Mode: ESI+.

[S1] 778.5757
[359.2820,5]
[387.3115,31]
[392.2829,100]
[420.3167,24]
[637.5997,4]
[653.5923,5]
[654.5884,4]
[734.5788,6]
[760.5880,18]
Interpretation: Ion formula probably C45H81NO7P+. Elutes at 22.4 min.

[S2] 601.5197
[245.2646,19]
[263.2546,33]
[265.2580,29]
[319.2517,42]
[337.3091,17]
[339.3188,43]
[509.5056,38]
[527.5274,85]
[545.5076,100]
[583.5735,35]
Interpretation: Ion formula probably C39H69O4+. This scan alone may not settle the call. Some main peaks are unassigned, so the spectrum may be mixed. Elutes at 22.5 min.

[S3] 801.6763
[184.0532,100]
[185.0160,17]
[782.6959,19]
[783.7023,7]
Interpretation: A weak lead: SM 41:2;O2, C46H91N2O6P, [M+H]+. The selected precursor is its M+2 isotope peak. Elutes at 22.6 min.

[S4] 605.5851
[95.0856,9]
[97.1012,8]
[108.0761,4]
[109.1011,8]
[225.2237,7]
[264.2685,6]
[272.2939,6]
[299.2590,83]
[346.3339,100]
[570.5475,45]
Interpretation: Precursor loses H2O + NH3 to 570.5475. Fragments with one fitting formula: 109.1011 C8H13+, 97.1012 C7H13+, 95.0856 C7H11+. Elutes at 22.7 min.

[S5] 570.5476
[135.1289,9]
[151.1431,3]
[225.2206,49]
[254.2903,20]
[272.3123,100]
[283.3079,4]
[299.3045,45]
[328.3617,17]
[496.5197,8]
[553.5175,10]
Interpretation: Ion formula probably C35H72NO4+. This scan alone may not settle the call. Elutes at 22.7 min.

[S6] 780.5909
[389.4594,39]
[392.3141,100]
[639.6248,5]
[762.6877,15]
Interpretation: Ion formula probably C45H83NO7P+. Elutes at 22.7 min.

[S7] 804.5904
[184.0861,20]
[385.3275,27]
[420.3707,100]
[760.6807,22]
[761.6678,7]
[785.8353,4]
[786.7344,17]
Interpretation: Ion formula C47H83NO7P+; adduct and structure open. This scan alone may not settle the call. Elutes at 22.8 min.

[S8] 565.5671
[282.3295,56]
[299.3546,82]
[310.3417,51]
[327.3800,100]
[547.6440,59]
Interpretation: Ion formula C36H73N2O2+; adduct and structure open. This scan alone may not settle the call. Some main peaks are unassigned, so the spectrum may be mixed. Elutes at 22.8 min.

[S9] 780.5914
[361.2771,20] (C26H35N+•)
[389.3318,22]
[392.3136,57]
[420.3475,100] (C26H46NO3+)
[599.6552,13]
[600.7195,3]
[639.6429,4]
[655.7325,3]
[721.5565,8] (C43H78O6P+)
[762.6421,25]
Interpretation: Ion formula probably C45H83NO7P+. This scan alone may not settle the call. Elutes at 22.9 min.

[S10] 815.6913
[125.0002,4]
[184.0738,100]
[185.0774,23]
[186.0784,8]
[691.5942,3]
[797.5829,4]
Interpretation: Likely the lipid SM 42:2;O2 (C47H93N2O6P, [M+H]+). The selected precursor is its M+2 isotope peak. Elutes at 22.9 min.

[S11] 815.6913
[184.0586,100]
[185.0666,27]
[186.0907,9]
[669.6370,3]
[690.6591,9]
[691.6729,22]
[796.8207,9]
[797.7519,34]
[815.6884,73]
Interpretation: Ion formula probably C47H94N2O6P+. The selected precursor is its M+2 isotope peak. Elutes at 23.0 min.

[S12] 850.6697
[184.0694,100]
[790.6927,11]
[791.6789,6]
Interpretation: Ion formula probably C50H93NO7P+. Elutes at 23.0 min.

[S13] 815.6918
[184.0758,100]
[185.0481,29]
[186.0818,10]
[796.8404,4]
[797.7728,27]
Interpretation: Ion formula probably C47H94N2O6P+. The selected precursor is its M+2 isotope peak. Elutes at 23.1 min.

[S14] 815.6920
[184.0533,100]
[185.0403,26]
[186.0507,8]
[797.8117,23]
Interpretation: A weak lead: SM 42:2;O2, C47H93N2O6P, [M+H]+. The selected precursor is its M+2 isotope peak. Elutes at 23.4 min.

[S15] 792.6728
[252.2698,12] (C17H34N+)
[264.2694,100] (C18H34N+)
[265.2728,9]
[282.2802,13] (C18H36NO+)
[614.6260,5] (C42H80NO+)
Interpretation: Likely the lipid HexCer 42:2;O2 (C48H91NO8, [M+H-H2O]+). Elutes at 23.5 min.

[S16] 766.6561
[264.3131,56]
[574.6301,4] (C40H80N+)
[586.6425,100]
[588.6069,15] (C40H78NO+)
[604.6279,28]
[641.6736,5]
Interpretation: Likely formula C46H89NO8 ([M+H-H2O]+, ion C46H88NO7+). This scan alone may not settle the call. Elutes at 23.5 min.

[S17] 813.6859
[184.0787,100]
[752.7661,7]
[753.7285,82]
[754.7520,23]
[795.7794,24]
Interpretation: Ion formula probably C47H94N2O6P+. Some main peaks are unassigned, so the spectrum may be mixed. Elutes at 23.6 min.

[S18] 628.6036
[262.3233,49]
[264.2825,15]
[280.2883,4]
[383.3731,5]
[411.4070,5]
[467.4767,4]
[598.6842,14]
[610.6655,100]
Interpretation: Reads as inorganic or metal-containing ion. Elutes at 23.6 min.

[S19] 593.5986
[309.3278,23] (C20H41N2+)
[310.3115,100] (C20H40NO+)
[311.3150,12]
[327.3380,37] (C20H43N2O+)
[328.3414,4]
Interpretation: Likely CCCCCCCCCCCCCCCCCC(=O)NCCNC(=O)CCCCCCCCCCCCCCCCC or a close isomer (C38H76N2O2, [M+H]+). Likely class: Fatty Acyls. Elutes at 23.9 min.
Chance of each structure for C38H76N2O2 [M+H]+: CCCCCCCCCCCCCCCCCC(=O)NCCNC(=O)CCCCCCCCCCCCCCCCC (75%) | other (25%)

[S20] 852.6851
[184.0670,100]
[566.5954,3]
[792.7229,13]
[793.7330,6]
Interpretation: Ion formula probably C50H95NO7P+. This scan alone may not settle the call. Some main peaks are unassigned, so the spectrum may be mixed. Elutes at 23.9 min.

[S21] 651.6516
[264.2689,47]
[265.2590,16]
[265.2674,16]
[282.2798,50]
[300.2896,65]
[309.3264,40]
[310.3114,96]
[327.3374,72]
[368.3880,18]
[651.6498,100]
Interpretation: Reads as inorganic or metal-containing ion. This scan alone may not settle the call. Elutes at 23.9 min.

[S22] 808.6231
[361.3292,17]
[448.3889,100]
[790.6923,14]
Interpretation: Ion formula C47H87NO7P+; adduct and structure open. This scan alone may not settle the call. Elutes at 24.1 min.

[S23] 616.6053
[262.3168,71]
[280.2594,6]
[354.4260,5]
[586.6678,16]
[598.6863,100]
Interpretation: Ion formula C41H78NO2+; adduct and structure open. This scan alone may not settle the call. Some main peaks are unassigned, so the spectrum may be mixed. Elutes at 24.2 min.

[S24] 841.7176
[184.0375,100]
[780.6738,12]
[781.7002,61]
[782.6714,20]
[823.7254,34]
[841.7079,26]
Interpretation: Ion formula probably C49H98N2O6P+. This scan alone may not settle the call. Elutes at 24.3 min.

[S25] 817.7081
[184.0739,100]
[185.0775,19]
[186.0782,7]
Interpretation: A weak lead: SM 42:1;O2, C47H95N2O6P, [M+H]+. The selected precursor is its M+2 isotope peak. Elutes at 24.4 min.

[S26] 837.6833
[146.9823,6] (C2H5NaO4P+)
[654.6182,86]
[778.6103,100] (C44H86NNaO6P+)
[837.6878,92] (precursor)
Interpretation: Likely the lipid SM 42:1;O2 (C47H95N2O6P, [M+Na]+). Elutes at 24.4 min.

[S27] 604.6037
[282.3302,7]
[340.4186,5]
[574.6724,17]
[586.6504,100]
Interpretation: Ion formula C40H78NO2+; adduct and structure open. This scan alone may not settle the call. Some main peaks are unassigned, so the spectrum may be mixed. Elutes at 24.5 min.

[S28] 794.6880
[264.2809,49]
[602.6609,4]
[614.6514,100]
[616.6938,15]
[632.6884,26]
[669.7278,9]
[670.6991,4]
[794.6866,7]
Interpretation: Ion formula C48H92NO7+; adduct and structure open. This scan alone may not settle the call. Elutes at 24.5 min.

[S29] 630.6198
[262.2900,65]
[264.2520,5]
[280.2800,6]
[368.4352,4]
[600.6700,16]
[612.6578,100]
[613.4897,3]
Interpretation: Ion formula C42H80NO2+; adduct and structure open. This scan alone may not settle the call. Some main peaks are unassigned, so the spectrum may be mixed. Elutes at 24.6 min.

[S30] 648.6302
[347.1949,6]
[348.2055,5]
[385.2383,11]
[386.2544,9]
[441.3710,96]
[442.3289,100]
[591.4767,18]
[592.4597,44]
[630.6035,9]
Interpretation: Ion formula probably C42H82NO3+. This scan alone may not settle the call. Elutes at 24.6 min.

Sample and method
Organism or sample type: Homo sapiens
Acquired on: LTQ Velos ETD
Material: blood plasma
Method: LC-MS/MS lipidomics positive mode
Clinical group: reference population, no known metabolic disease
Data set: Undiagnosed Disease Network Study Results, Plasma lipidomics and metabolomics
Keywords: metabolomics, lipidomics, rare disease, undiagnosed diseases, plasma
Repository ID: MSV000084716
